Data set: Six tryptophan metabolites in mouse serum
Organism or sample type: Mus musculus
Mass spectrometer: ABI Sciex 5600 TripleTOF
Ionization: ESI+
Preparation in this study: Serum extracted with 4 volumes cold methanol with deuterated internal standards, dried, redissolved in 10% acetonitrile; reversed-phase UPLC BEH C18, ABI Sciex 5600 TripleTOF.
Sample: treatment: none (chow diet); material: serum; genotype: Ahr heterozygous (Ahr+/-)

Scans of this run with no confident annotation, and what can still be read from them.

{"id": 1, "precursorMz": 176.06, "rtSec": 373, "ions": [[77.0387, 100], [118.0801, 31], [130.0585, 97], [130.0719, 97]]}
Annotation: Likely inorganic or metal-containing ion. This scan alone may not settle the call. Estimated probability 0.78.

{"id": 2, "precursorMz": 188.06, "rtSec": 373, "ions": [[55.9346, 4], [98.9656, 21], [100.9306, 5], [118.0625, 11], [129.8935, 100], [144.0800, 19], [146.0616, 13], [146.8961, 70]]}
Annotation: Likely inorganic or metal-containing ion. Estimated probability 0.80.

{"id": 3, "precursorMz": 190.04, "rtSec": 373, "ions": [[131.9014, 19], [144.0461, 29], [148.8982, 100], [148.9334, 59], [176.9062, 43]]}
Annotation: Likely inorganic or metal-containing ion. This scan alone may not settle the call. Estimated probability 0.78.

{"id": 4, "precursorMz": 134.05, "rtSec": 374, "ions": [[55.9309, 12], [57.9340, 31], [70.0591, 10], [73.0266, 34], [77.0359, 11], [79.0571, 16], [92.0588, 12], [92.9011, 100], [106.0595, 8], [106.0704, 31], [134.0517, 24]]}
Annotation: Likely inorganic or metal-containing ion. This scan alone may not settle the call. Estimated probability 0.78.

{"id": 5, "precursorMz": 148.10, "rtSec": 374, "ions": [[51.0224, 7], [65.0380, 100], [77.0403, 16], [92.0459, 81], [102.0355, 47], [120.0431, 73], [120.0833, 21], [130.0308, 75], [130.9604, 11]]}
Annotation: Likely inorganic or metal-containing ion. This scan alone may not settle the call. Estimated probability 0.77.

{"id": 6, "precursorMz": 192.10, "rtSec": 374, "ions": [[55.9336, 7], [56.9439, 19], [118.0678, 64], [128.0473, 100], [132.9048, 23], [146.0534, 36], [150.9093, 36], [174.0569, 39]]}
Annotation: Likely inorganic or metal-containing ion. This scan alone may not settle the call. Estimated probability 0.78.

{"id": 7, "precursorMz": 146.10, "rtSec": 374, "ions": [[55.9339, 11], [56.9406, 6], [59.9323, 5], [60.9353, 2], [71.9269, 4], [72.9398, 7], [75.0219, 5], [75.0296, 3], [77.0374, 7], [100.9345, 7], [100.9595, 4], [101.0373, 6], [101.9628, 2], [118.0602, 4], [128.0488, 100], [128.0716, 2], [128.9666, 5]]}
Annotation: Likely inorganic or metal-containing ion. This scan alone may not settle the call. Estimated probability 0.78.

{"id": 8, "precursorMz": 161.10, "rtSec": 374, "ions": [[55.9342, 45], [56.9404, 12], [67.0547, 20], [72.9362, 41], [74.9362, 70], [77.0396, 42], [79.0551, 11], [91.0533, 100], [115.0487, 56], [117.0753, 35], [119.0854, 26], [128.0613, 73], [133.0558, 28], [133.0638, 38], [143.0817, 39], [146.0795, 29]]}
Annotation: Likely inorganic or metal-containing ion. This scan alone may not settle the call. Estimated probability 0.78.

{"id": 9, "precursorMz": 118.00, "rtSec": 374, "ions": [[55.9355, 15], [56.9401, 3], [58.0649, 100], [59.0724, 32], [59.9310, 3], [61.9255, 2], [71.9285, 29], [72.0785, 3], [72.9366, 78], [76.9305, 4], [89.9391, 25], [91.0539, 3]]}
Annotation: Likely inorganic or metal-containing ion. Estimated probability 0.80.

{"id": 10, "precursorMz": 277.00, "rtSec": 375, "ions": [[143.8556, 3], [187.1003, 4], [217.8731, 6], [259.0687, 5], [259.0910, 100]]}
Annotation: Likely inorganic or metal-containing ion. This scan alone may not settle the call. Estimated probability 0.78.

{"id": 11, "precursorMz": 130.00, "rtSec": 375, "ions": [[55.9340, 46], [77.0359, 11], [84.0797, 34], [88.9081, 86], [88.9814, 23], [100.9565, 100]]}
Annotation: Likely inorganic or metal-containing ion. Estimated probability 0.80.

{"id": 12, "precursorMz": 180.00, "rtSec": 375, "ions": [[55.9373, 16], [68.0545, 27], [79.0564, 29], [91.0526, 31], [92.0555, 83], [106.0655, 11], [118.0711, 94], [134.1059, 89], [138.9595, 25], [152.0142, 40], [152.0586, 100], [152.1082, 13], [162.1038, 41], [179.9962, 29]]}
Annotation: Likely inorganic or metal-containing ion. This scan alone may not settle the call. Estimated probability 0.78.

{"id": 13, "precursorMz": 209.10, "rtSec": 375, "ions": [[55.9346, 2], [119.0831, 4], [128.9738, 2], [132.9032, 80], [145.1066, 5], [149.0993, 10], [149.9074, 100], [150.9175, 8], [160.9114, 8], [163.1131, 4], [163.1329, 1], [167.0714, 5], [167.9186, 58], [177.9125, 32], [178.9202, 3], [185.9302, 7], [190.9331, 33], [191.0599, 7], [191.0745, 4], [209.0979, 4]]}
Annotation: Likely inorganic or metal-containing ion. Estimated probability 0.80.

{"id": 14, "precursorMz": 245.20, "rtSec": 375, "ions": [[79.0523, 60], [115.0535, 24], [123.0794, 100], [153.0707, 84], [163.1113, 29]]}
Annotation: Likely inorganic or metal-containing ion. This scan alone may not settle the call. Estimated probability 0.78.

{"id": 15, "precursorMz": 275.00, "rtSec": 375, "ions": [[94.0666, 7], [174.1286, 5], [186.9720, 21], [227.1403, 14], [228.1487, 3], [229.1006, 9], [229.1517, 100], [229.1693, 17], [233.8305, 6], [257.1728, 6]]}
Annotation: Likely inorganic or metal-containing ion. This scan alone may not settle the call. Estimated probability 0.78.
